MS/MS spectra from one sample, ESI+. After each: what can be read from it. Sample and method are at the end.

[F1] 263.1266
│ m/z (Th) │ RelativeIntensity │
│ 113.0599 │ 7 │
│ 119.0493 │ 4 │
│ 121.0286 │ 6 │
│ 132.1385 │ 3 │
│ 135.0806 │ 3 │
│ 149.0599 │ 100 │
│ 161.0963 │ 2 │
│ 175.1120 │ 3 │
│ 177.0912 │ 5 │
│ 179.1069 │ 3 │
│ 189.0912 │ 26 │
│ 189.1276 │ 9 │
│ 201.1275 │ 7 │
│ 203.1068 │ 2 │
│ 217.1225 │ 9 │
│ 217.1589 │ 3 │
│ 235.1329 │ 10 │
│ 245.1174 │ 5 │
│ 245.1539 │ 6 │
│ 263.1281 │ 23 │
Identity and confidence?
Likely formula C15H18O4 ([M+H]+, ion C15H19O4+). RT = 401 s.
Peak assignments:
263.1281: C15H19O4+ (precursor)
245.1174: C15H17O3+
235.1329: C14H19O3+
217.1225: C14H17O2+
201.1275: C14H17O+
189.1276: C13H17O+
189.0912: C12H13O2+
177.0912: C11H13O2+
149.0599: C9H9O2+
121.0286: C7H5O2+
113.0599: C6H9O2+

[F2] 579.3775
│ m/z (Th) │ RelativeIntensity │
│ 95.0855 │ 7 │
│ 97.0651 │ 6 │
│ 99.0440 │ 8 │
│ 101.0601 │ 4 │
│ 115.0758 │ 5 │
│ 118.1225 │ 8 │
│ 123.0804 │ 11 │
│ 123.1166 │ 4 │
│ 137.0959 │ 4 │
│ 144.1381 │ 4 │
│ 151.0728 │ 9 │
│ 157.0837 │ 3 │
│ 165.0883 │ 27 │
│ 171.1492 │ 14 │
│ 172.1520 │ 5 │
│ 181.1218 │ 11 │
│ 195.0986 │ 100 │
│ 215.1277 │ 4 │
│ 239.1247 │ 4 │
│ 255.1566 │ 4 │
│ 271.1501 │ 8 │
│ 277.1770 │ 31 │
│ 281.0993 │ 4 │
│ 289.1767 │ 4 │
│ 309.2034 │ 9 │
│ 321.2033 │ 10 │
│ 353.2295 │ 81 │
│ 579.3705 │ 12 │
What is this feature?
Small ions: 118.1225 C6H16NO+, 115.0758 C6H11O2+, 95.0855 C7H11+. RT = 403 s

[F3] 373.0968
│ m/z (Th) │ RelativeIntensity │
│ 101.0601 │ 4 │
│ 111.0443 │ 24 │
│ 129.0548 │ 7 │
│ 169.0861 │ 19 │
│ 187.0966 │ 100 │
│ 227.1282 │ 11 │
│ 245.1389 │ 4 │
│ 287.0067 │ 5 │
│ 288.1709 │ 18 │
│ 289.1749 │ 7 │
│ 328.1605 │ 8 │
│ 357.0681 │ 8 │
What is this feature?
Ranked ion formulas (unconfirmed): C17H17N4O4S+ 0.36. RT = 412 s

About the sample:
Sample origin: Homo sapiens
Instrument: LTQ Orbitrap Velos
Preparation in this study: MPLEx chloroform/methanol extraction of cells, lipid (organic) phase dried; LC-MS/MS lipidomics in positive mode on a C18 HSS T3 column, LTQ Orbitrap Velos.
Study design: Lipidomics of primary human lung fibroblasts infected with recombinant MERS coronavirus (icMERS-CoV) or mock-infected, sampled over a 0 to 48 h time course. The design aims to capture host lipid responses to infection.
Sample: method: lipidomics LC-MS/MS, HSST3 column, positive mode; treatment: mock infection (control); material: primary lung fibroblasts; time: 12 h
Title: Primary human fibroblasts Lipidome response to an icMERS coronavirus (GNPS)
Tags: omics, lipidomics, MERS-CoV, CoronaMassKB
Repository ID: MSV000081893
